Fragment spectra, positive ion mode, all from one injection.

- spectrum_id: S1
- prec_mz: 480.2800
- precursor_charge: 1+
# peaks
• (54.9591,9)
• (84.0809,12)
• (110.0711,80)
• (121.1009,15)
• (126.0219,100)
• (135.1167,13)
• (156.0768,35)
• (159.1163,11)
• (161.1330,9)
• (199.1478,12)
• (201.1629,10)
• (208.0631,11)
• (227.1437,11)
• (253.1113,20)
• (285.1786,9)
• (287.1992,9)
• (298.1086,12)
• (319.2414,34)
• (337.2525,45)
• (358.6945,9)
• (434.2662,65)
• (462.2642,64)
Fragments with one fitting formula: 156.0768 C6H10N3O2+, 121.1009 C9H13+, 110.0711 C5H8N3+. Possible markers: 110.0711 (histidine immonium). Retention time: 3.3 min.

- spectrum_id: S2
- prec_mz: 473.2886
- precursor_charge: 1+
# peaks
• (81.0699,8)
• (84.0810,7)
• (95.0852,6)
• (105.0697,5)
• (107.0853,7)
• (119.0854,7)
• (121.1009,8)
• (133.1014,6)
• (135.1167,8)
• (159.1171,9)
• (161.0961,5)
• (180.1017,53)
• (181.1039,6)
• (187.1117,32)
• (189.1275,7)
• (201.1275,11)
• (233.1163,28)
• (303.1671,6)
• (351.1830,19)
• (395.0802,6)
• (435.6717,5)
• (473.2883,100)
Fragments with one fitting formula: 159.1171 C12H15+, 135.1167 C10H15+, 81.0699 C6H9+. Retention time: 3.8 min.

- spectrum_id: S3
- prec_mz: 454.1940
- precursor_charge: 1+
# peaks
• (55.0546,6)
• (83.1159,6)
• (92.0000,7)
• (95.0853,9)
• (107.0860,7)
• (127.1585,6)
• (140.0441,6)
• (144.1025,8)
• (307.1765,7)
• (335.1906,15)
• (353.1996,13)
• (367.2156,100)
Fragments with one fitting formula: 107.0860 C8H11+, 95.0853 C7H11+, 55.0546 C4H7+. Retention time: 5.6 min.

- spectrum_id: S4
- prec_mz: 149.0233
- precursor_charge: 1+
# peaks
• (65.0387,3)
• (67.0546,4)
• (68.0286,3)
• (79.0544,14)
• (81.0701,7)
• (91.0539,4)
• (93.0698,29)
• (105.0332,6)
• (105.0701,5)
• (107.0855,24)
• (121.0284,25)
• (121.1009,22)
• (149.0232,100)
Losses from the precursor: CO to 121.0284, CO2 to 105.0332. Composition C8H5O3+; not identified further. Retention time: 6.0 min.

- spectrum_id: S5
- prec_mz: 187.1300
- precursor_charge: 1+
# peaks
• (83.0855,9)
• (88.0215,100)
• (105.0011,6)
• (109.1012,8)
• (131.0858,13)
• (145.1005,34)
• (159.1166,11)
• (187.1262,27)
Unknown. Retention time: 6.6 min.

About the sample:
Species: Mus musculus
Instrument: Q Exactive
Study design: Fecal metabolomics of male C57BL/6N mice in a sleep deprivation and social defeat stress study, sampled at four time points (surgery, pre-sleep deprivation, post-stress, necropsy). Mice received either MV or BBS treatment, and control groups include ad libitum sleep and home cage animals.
Sample metadata: extract: methanol-water (1:1); strain: C57BL/6N; method: C18 reverse phase, positive mode, Q Exactive; latitude and longitude as deposited: 42.06 N, 87.67 W; sleep: ad libitum; treatment: MV; material: stool; time: post stress
Study: ONR Primary - Stool
